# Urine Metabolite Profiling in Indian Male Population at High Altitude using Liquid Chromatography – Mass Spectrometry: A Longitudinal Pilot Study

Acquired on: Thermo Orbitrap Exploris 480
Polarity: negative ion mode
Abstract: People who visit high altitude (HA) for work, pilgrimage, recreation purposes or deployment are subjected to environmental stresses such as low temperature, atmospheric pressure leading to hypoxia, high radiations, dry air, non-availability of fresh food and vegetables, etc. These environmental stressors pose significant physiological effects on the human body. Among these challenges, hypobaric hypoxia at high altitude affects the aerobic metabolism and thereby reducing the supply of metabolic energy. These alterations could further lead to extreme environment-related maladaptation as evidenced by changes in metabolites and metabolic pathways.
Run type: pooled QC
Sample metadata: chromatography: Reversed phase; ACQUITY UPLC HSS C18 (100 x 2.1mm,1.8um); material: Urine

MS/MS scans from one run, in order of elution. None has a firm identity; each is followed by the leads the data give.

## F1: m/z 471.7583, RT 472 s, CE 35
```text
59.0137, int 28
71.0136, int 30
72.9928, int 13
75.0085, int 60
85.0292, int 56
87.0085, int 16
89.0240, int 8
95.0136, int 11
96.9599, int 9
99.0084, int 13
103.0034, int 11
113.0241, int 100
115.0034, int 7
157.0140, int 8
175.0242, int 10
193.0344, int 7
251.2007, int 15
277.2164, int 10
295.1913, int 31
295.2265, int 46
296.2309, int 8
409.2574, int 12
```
Fragments with one fitting formula: 157.0140 C6H5O5-, 115.0034 C4H3O4-, 113.0241 C5H5O3-, 103.0034 C3H3O4-, 99.0084 C4H3O3-, 95.0136 C5H3O2-, 89.0240 C3H5O3-, 87.0085 C3H3O3-, 85.0292 C4H5O2-, 75.0085 C2H3O3-, 72.9928 C2HO3-, 71.0136 C3H3O2-, 59.0137 C2H3O2-.

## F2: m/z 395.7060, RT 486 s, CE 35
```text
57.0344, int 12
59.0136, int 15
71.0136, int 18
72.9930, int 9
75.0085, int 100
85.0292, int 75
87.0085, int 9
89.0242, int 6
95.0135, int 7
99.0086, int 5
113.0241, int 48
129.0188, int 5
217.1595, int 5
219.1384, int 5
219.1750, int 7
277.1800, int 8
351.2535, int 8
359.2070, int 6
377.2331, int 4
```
Fragments with one fitting formula: 113.0241 C5H5O3-, 95.0135 C5H3O2-, 89.0242 C3H5O3-, 87.0085 C3H3O3-, 85.0292 C4H5O2-, 75.0085 C2H3O3-, 72.9930 C2HO3-, 71.0136 C3H3O2-, 59.0136 C2H3O2-, 57.0344 C3H5O-.

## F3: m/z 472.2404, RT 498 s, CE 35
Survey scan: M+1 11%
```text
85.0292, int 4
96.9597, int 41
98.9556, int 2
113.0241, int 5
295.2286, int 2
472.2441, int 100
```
Fragments with one fitting formula: 113.0241 C5H5O3-, 85.0292 C4H5O2-.
